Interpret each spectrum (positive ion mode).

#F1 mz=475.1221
143.0320 5 C4H8NaO4+
203.0324 4
233.0423 3
305.0633 4
315.0576 3
323.0718 47 C13H16NaO8+
324.0734 8
355.0780 3
385.0844 4
475.1192 100 C21H24NaO11+ (precursor)
ID: Ion formula probably C21H24NaO11+. Another ion of the same compound would help confirm this. Observed at 139 s.

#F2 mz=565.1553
325.0704 42 C18H13O6+
349.0693 33
379.0804 71
391.0807 68
409.0911 100
427.1017 69 C22H19O9+
433.0898 27 C24H17O8+
481.1134 33 C25H21O10+ (CH8O4 lost)
499.1223 29 C25H23O11+ (CH6O3 lost)
511.1233 50 C26H23O11+ (3 H2O lost)
ID: The ion is C26H29O14+. Observed at 214 s.

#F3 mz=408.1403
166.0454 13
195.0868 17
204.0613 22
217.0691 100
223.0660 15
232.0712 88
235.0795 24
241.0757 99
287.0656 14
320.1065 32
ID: Formula candidates: C19H26N3O3S2+ 0.18. Observed at 131 s.

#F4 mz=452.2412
86.0965 4
104.1064 23 C5H14NO+
120.0787 6
124.9991 5 C2H6O4P+
184.0729 100 C5H15NO4P+
185.0761 9
258.1156 2
301.0692 2
434.2249 3
452.2398 23 C20H39NO8P+ (precursor)
ID: Tentatively the lipid LPC 12:2;O (C20H38NO8P, [M+H]+). Observed at 269 s.

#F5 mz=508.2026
120.0804 92 C8H10N+
121.0835 8
131.0484 4
149.0595 7 C9H9O2+
166.0856 100 C9H12NO2+
167.0884 11
ID: Ion formula probably C21H34NO13+. Another ion of the same compound would help confirm this. Observed at 34 s.

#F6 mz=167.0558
96.0560 16 C4H6N3+ (C2HNO2 lost)
123.0660 15 C5H7N4+ (CO2 lost)
124.0493 100 C5H6N3O+ (HNCO lost)
140.0712 10
141.0668 9
149.0450 34 C6H5N4O+ (H2O lost)
149.1065 16
150.0276 10
165.1016 29
167.0567 46 C6H7N4O2+ (precursor)
ID: C6H7N4O2+; most likely C6H6N4O2 as [M+H]+. No structure assigned. A better scan would help confirm this. Observed at 28 s.
Candidates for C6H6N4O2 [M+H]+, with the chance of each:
  7-methylxanthine, Cn1cnc2nc(O)nc(O)c21 0.21
  8-Methylxanthine, Cc1nc2[nH]c(=O)[nH]c(=O)c2[nH]1 0.07
  9-Methylxanthine, Cn1cnc2c(=O)[nH]c(=O)[nH]c21 0.04
  none of these 0.68

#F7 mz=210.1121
96.0447 100 C5H6NO+
97.0480 7
98.9760 8
105.0233 5
105.0695 10 C8H9+
107.0498 6 C7H7O+
210.1117 49 C11H16NO3+ (precursor)
ID: Ion formula probably C11H16NO3+. Observed at 96 s.
Candidates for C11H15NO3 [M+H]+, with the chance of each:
  6-(4-oxo-1-pyridinyl)hexanoic acid, O=C(O)CCCCCn1ccc(=O)cc1 0.11
  6-pyridin-3-yloxyhexanoic acid, O=C(O)CCCCCOc1cccnc1 0.05
  none of these 0.84

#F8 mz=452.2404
84.0461 6
86.0981 6
104.1059 22 C5H14NO+
120.0832 6
124.9986 12 C2H6O4P+
128.1100 7
184.0730 100 C5H15NO4P+
185.0737 7
434.2223 6
452.2433 23
ID: Tentatively the lipid LPC 12:2;O (C20H38NO8P, [M+H]+). Observed at 268 s.

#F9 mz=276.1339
118.0643 10 C8H8N+
130.0653 34 C9H8N+
131.0677 6
132.0807 11 C9H10N+
144.0798 10 C10H10N+
146.0594 63 C9H8NO+
159.0899 14 C10H11N2+
170.0585 7 C11H8NO+
188.0699 100 C11H10NO2+ (C3H8N2O lost)
189.0717 8
ID: Likely Alanyl-tryptophan, CC(N)C(=O)NC(Cc1c[nH]c2ccccc12)C(=O)O or a close isomer (C14H17N3O3, [M+H]+). Observed at 103 s.
Candidates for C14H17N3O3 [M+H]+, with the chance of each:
  Alanyl-tryptophan, CC(N)C(=O)NC(Cc1c[nH]c2ccccc12)C(=O)O 0.71
  none of these 0.29

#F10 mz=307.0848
107.0858 32 C8H11+
121.0642 21 C8H9O+
121.1012 17 C9H13+
131.0853 96 C10H11+
133.0755 16
145.0993 40
147.0799 19 C10H11O+
149.0948 100 C10H13O+
163.1107 20 C11H15O+
191.1062 28
ID: C12H19O7S+; most likely C12H18O7S as [M+H]+. No structure assigned. Observed at 159 s.
Candidates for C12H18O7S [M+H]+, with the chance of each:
  Sulfo jasmonate, O=C(O)CC1CCC(=O)C1CC=CCCOS(=O)(=O)O 0.30
  CC(C=CCC1C(=O)CCC1CC(=O)O)OS(=O)(=O)O 0.13
  none of these 0.57

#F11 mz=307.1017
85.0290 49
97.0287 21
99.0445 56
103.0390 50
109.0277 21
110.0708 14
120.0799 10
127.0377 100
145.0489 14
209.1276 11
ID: Losses from the precursor: C6H10O5 to 145.0489, C6H12O6 to 127.0377. By mass alone: 103.0390 C4H7O3+, 85.0290 C4H5O2+. Observed at 238 s.

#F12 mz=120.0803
77.0390 14 C6H5+ (C2H5N lost)
91.0547 34 C7H7+ (CH3N lost)
95.0492 42
102.0445 8
103.0542 100 C8H7+ (NH3 lost)
104.0565 14
105.0448 65
106.0488 12
118.0644 9
120.0788 16
ID: The ion is C8H10N+. A better scan would help confirm this. Observed at 34 s.

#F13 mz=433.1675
123.0444 6 C7H7O2+
159.0922 4
217.0489 16 C12H9O4+
247.0610 6
283.0812 5
289.1255 8
331.1361 5
371.1660 23 C16H28NaO8+ (CH2O3 lost)
373.1471 8
433.1683 100 C17H30NaO11+ (precursor)
ID: C17H30NaO11+; most likely C17H30O11 as [M+Na]+. No structure assigned. A better scan would help confirm this. Observed at 165 s.
Candidates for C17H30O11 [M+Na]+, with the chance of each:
  CC(O)CC(C)OC1OC(COC(=O)CC(C)(O)CC(=O)O)C(O)C(O)C1O (in silico) 0.10
  none of these 0.90

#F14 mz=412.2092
86.0965 9 C5H12N+
104.1070 18 C5H14NO+
109.1005 4 C8H13+
124.9984 8 C2H6O4P+
166.0646 4
184.0724 100 C5H15NO4P+
185.0755 6
229.1434 7 C12H21O4+
260.0916 4
412.2089 15 C17H35NO8P+ (precursor)
ID: Tentatively the lipid LPC 9:1;O (C17H34NO8P, [M+H]+). Observed at 214 s.

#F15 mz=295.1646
69.0724 6
86.0972 55 C5H12N+
119.0484 7 C8H7O+
120.0805 21 C8H10N+
123.0424 12 C7H7O2+
136.0623 100
147.0432 8 C9H7O2+
164.0926 6 C6H14NO4+
165.0532 11 C9H9O3+
182.0792 11 C9H12NO3+
ID: Tentatively H-Leu-Tyr-OH, CC(C)CC(N)C(=O)NC(Cc1ccc(O)cc1)C(=O)O or a related isomer (C15H22N2O4, [M+H]+). Observed at 68 s.
Candidates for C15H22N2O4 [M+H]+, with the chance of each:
  H-Leu-Tyr-OH, CC(C)CC(N)C(=O)NC(Cc1ccc(O)cc1)C(=O)O 0.10
  Ile-Tyr, CCC(C)C(N)C(=O)NC(Cc1ccc(O)cc1)C(=O)O 0.04
  none of these 0.86

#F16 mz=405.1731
120.0801 3 C8H10N+
136.0758 3 C8H10NO+
152.1059 2 C9H14NO+
163.0388 2 C9H7O3+
186.1233 2
210.1071 2 C6H16N3O5+
211.0686 2 C7H12N2NaO4+
214.1211 2
307.1068 3
405.1730 100 C17H26N4NaO6+ (precursor)
ID: Ion formula probably C17H26N4NaO6+. Another ion of the same compound would help confirm this. Observed at 198 s.

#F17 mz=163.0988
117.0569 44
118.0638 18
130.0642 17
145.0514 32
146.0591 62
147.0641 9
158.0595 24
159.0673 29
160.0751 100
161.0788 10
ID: Losses from the precursor: C2H6O to 117.0569. Formula candidates: C8H11N4+ 0.12. Observed at 202 s.

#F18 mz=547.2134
144.0804 3
146.0591 11 C9H8NO+
159.0911 3
188.0697 100 C11H10NO2+
189.0728 13
205.0962 30 C11H13N2O2+
206.0980 4
ID: Ion formula probably C23H35N2O13+. Another ion of the same compound would help confirm this. Observed at 58 s.

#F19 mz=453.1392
123.0435 58 C7H7O2+
147.0438 22 C9H7O2+
151.0387 20 C8H7O3+
163.0383 100 C9H7O3+
165.0538 21 C9H9O3+
181.0484 38 C9H9O4+
205.0481 39 C11H9O4+
207.0633 15 C11H11O4+
247.0598 24 C13H11O5+
303.0849 17 C16H15O6+
ID: Tentatively Catechin 6-C-glucoside, OCC1OC(c2c(O)cc3c(c2O)CC(O)C(c2ccc(O)c(O)c2)O3)C(O)C(O)C1O or a related isomer (C21H24O11, [M+H]+). Class: Flavonoids. Observed at 168 s.
Candidates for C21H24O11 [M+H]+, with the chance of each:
  Catechin 6-C-glucoside, OCC1OC(c2c(O)cc3c(c2O)CC(O)C(c2ccc(O)c(O)c2)O3)C(O)C(O)C1O 0.19
  epicatechin 8-C-beta-D-glucopyranoside, OCC1OC(c2c(O)cc(O)c3c2OC(c2ccc(O)c(O)c2)C(O)C3)C(O)C(O)C1O 0.05
  none of these 0.76

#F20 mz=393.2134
86.0962 33 C5H12N+
87.0574 4
120.0806 100 C8H10N+
121.0837 10
133.0595 21 C4H9N2O3+
233.1626 26 C14H21N2O+
234.1701 6 C11H24NO4+
263.1017 10 C13H15N2O4+
280.1273 17 C13H18N3O4+
281.1215 3
ID: Tentatively Leu-Phe-Asn, CC(C)CC(N)C(=O)NC(Cc1ccccc1)C(=O)NC(CC(N)=O)C(=O)O or a related isomer (C19H28N4O5, [M+H]+). Observed at 122 s.
Candidates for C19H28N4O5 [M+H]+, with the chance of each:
  Leu-Phe-Asn, CC(C)CC(N)C(=O)NC(Cc1ccccc1)C(=O)NC(CC(N)=O)C(=O)O 0.08
  Ile-Phe-Asn, CCC(C)C(N)C(=O)NC(Cc1ccccc1)C(=O)NC(CC(N)=O)C(=O)O 0.04
  none of these 0.88

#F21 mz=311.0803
92.0496 16 C6H6N+ from *c1ccc(N)cc1
108.0442 29 C6H6NO+
154.0602 10 C6H8N3O2+ from *Nc1cc(OC)nc(OC)n1
155.0678 8
156.0107 41 C6H6NO2S+ from *S(=O)(=O)c1ccc(N)cc1
156.0762 100 C6H10N3O2+ from *Nc1cc(OC)nc(OC)n1
173.0578 8
218.0224 8 C6H8N3O4S+ from *S(=O)(=O)Nc1cc(OC)nc(OC)n1
245.1025 13 C12H13N4O2+ (H2O2S lost)
311.0807 26 C12H15N4O4S+ (precursor)
ID: Likely Sulfadimethoxine, COc1cc(NS(=O)(=O)c2ccc(N)cc2)nc(OC)n1 (C12H14N4O4S, [M+H]+). Observed at 261 s.
Candidates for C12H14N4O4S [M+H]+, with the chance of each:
  Sulfadimethoxine, COc1cc(NS(=O)(=O)c2ccc(N)cc2)nc(OC)n1 0.79
  sulphamoprine, COc1cc(OC)nc(NS(=O)(=O)c2ccc(N)cc2)n1 0.09
  Sulfadoxine, COc1ncnc(NS(=O)(=O)c2ccc(N)cc2)c1OC 0.05
  none of these 0.07

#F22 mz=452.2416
86.0973 6 C5H12N+
104.1075 20 C5H14NO+
124.9980 7
163.0329 4
184.0719 100 C5H15NO4P+
185.0789 6 C9H13O4+
258.1078 3
269.1753 6 C15H25O4+
434.2275 6 C20H37NO7P+ (H2O lost)
452.2422 24 C20H39NO8P+ (precursor)
ID: Tentatively the lipid LPC 12:2;O (C20H38NO8P, [M+H]+). Observed at 265 s.

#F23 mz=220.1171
98.0239 8 C4H4NO2+
103.0539 15 C8H7+
110.0691 6
120.0803 100 C8H10N+
122.0576 6
124.0750 8 C7H10NO+ (C2H8O4 lost)
135.0657 5 C5H11O4+ (C4H7NO lost)
137.0820 8
138.0636 11
181.0717 43
ID: Tentatively pantothenic acid, CC(C)(CO)C(O)C(=O)NCCC(=O)O or a related isomer (C9H17NO5, [M+H]+). Observed at 41 s.
Candidates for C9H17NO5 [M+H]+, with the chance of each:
  pantothenic acid, CC(C)(CO)C(O)C(=O)NCCC(=O)O 0.36
  none of these 0.64

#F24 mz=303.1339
144.1006 13 C7H14NO2+
195.0915 100 C13H11N2+
196.0945 19
206.0826 5
207.0906 11 C14H11N2+ (C2H8O4 lost)
208.0997 7
225.1051 5
285.1228 30 C16H17N2O3+ (H2O lost)
286.1239 5
303.1352 7 C16H19N2O4+ (precursor)
ID: Tentatively Aspergillspin B, OCC(O)C(O)CC(O)c1nccc2c1[nH]c1ccccc12 (C16H18N2O4, [M+H]+). Class: Harmala alkaloids. Observed at 148 s.
Candidates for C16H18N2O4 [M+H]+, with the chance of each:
  Aspergillspin B, OCC(O)C(O)CC(O)c1nccc2c1[nH]c1ccccc12 0.62
  none of these 0.38

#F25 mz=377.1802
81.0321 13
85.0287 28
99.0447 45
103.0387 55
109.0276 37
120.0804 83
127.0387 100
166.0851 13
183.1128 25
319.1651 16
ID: By mass alone: 120.0804 C8H10N+, 103.0387 C4H7O3+, 99.0447 C5H7O2+, 85.0287 C4H5O2+. Commonly read as 120.0804 (phenylalanine immonium), though other structures fit. Observed at 235 s.

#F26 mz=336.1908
105.0694 5 C8H9+
120.0803 16 C8H10N+
123.0422 6
124.1091 4
142.1222 100 C8H16NO+
143.1200 14
147.0412 4
165.0163 8
183.0282 5
317.0689 5
ID: Tentatively Ala-Val-Phe, CC(N)C(=O)NC(C(=O)NC(Cc1ccccc1)C(=O)O)C(C)C or a related isomer (C17H25N3O4, [M+H]+). A better scan would help confirm this. Observed at 213 s.
Candidates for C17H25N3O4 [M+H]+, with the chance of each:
  Ala-Val-Phe, CC(N)C(=O)NC(C(=O)NC(Cc1ccccc1)C(=O)O)C(C)C 0.20
  Val-Ala-Phe, CC(NC(=O)C(N)C(C)C)C(=O)NC(Cc1ccccc1)C(=O)O 0.06
  none of these 0.74

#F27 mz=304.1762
91.0549 7 C7H7+
98.0601 13 C5H8NO+
120.0801 16 C8H10N+
175.0863 11 C10H11N2O+
200.1063 18 C13H14NO+
217.1324 48 C13H17N2O+ (C2H5N3O lost)
218.1358 7
245.1273 100 C14H17N2O2+ (CH5N3 lost)
246.1310 13
304.1769 19 C15H22N5O2+ (precursor)
ID: Likely N=C(N)NCCCC1NC(=O)C(Cc2ccccc2)NC1=O or a close isomer (C15H21N5O2, [M+H]+). Observed at 57 s.
Candidates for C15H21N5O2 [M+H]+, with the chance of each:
  N=C(N)NCCCC1NC(=O)C(Cc2ccccc2)NC1=O 0.79
  none of these 0.21

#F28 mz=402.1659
70.0670 9
123.0441 15 C7H7O2+
151.0390 22 C8H7O3+
165.0522 13
191.0697 61 C11H11O3+
208.0961 19 C11H14NO3+
233.0906 34 C12H13N2O3+
250.1175 99 C12H16N3O3+
251.1195 15
402.1648 100 C20H24N3O6+ (precursor)
ID: C20H24N3O6+; most likely C20H23N3O6 as [M+H]+. No structure assigned. Observed at 214 s.

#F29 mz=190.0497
89.0392 8 C7H5+
103.0544 5 C8H7+ (C2HNO3 lost)
116.0475 25
117.0538 5
120.0789 13
144.0448 23 C9H6NO+ (CH2O2 lost)
162.0540 100 C9H8NO2+ (CO lost)
163.0570 8
ID: Likely Kynurenic acid, O=C(O)c1cc(=O)c2ccccc2[nH]1 (C10H7NO3, [M+H]+). Observed at 85 s.
Candidates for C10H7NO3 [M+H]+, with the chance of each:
  Kynurenic acid, O=C(O)c1cc(=O)c2ccccc2[nH]1 0.78
  8-hydroxy-2-quinolinecarboxylic acid, O=C(O)c1ccc2cccc(O)c2n1 0.05
  none of these 0.17

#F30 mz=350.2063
86.0966 5 C5H12N+
120.0796 14 C8H10N+
127.0382 5 C6H7O3+
130.0644 100 C9H8N+
131.0654 7
157.1305 8
158.1183 5 C8H16NO2+
166.0873 6
192.0641 10 C10H10NO3+
192.1485 10 C11H18N3+
ID: Tentatively Ile-Ala-Phe, CCC(C)C(N)C(=O)NC(C)C(=O)NC(Cc1ccccc1)C(=O)O or a related isomer (C18H27N3O4, [M+H]+). A better scan would help confirm this. Observed at 226 s.
Candidates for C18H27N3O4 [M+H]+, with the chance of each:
  Ile-Ala-Phe, CCC(C)C(N)C(=O)NC(C)C(=O)NC(Cc1ccccc1)C(=O)O 0.68
  Leu-Ala-Phe, CC(C)CC(N)C(=O)NC(C)C(=O)NC(Cc1ccccc1)C(=O)O 0.05
  none of these 0.27

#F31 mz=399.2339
129.0669 10 C5H9N2O2+
181.0956 13 C9H13N2O2+
209.0923 18 C10H13N2O3+
240.1447 9 C10H18N5O2+
251.1111 9
268.1402 14 C11H18N5O3+
271.1764 8 C12H23N4O3+
286.1499 100 C11H20N5O4+
287.1530 12
399.2343 61 C17H31N6O5+ (precursor)
ID: C17H31N6O5+; most likely C17H30N6O5 as [M+H]+. No structure assigned. Observed at 125 s.

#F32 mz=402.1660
70.0658 10 C4H8N+
112.0833 14
123.0437 12 C7H7O2+
151.0374 14
191.0694 57 C11H11O3+
208.0952 11 C11H14NO3+
233.0915 29 C12H13N2O3+
250.1174 100 C12H16N3O3+
251.1192 11
402.1661 80 C20H24N3O6+ (precursor)
ID: C20H24N3O6+; most likely C20H23N3O6 as [M+H]+. No structure assigned. Observed at 209 s.

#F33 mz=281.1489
72.0821 61
119.0488 14 C8H7O+
123.0440 29 C7H7O2+
123.0786 50
136.0754 100 C8H10NO+
147.0421 19
161.1068 22 C10H13N2+
165.0539 56 C9H9O3+
182.0808 37 C9H12NO3+ (C5H9NO lost)
281.1475 14 C14H21N2O4+ (precursor)
ID: C14H21N2O4+; most likely C14H20N2O4 as [M+H]+. No structure assigned. Observed at 39 s.
Candidates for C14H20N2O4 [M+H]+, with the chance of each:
  Val-Tyr, CC(C)C(N)C(=O)NC(Cc1ccc(O)cc1)C(=O)O 0.30
  CCCC(N)C(=O)NC(Cc1ccc(O)cc1)C(=O)O 0.04
  none of these 0.66

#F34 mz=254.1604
70.0662 2
98.0603 7 C5H8NO+
122.0956 2
125.0704 20 C6H9N2O+
154.0729 3
167.1171 26 C9H15N2O+ (C2H5N3O lost)
194.1281 5 C10H16N3O+ (CH4N2O lost)
195.1120 100 C10H15N2O2+ (CH5N3 lost)
196.1149 8
254.1602 10 C11H20N5O2+ (precursor)
ID: Tentatively Verpacamide A, NC(N)=NCCCC1NC(=O)C2CCCN2C1=O or a related isomer (C11H19N5O2, [M+H]+). Observed at 26 s.
Candidates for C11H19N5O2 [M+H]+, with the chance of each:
  Verpacamide A, NC(N)=NCCCC1NC(=O)C2CCCN2C1=O 0.68
  none of these 0.32

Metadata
Source given for the study: food metagenome
Instrument: maXis
Run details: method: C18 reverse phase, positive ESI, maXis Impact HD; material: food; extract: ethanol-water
Dataset: GFOP - Food - Plate1-26;28
Tags: Food, Global FoodOmics, GFOP, Beverage
